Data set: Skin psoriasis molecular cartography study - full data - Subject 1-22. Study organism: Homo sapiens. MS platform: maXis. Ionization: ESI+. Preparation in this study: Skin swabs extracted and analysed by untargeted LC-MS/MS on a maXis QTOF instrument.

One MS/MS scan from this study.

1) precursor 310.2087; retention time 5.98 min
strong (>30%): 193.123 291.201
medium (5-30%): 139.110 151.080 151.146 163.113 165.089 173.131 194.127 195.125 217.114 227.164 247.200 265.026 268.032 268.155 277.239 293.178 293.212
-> Tentative composition C18H29O4+. What was isolated is the M+1 isotope of that ion.
